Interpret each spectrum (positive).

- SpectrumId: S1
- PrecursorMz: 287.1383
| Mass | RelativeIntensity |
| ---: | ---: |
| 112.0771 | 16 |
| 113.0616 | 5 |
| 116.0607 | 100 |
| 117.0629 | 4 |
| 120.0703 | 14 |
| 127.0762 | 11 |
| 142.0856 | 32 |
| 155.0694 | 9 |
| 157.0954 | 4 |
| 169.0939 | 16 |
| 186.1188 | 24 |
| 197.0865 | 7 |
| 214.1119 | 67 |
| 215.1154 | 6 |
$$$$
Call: Best ion formula, uncertain: C16H19N2O3+. Another ion of the same compound would help confirm this. Estimated probability 0.64. It comes off at 137 s.
Peak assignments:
- 155.0694 = C8H11O3+ (C8H8N2 lost)
- 142.0856 = C7H12NO2+ (C9H7NO lost)
- 127.0762 = C7H11O2+ (C9H8N2O lost)
- 112.0771 = C6H10NO+ (C10H9NO2 lost)

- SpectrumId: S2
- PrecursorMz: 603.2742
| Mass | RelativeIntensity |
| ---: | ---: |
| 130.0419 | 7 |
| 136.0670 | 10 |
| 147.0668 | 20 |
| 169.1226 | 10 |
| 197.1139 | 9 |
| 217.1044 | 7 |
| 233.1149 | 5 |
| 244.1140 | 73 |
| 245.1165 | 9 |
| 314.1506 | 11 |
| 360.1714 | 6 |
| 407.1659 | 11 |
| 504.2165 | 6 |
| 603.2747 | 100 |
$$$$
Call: Ranked ion formulas (unconfirmed): C31H43N2O8S+ (score 0.10, explains 87%). It comes off at 136 s.

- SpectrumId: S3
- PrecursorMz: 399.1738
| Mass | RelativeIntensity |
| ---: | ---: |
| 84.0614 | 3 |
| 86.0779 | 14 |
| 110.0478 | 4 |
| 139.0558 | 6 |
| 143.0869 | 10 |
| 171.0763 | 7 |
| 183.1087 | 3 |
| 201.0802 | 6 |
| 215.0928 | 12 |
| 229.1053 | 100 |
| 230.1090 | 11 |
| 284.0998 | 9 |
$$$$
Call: Ranked ion formulas (unconfirmed): C22H27N2O3S+ (score 0.43, explains 83%). It comes off at 143 s.

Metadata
Species named by the depositors: Escherichia coli
Acquired on: maXis 4G
Preparation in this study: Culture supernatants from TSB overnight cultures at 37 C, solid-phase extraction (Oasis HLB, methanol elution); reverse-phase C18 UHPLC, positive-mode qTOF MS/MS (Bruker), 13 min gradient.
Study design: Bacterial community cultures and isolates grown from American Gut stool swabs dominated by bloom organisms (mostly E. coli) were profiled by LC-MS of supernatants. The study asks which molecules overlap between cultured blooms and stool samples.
Material: culture supernatant
Extract: solid-phase extraction, methanol eluate
Medium: tryptic soy broth
Dataset: AMG Bloom Attack
Tags: bacteria, cultures, bloom
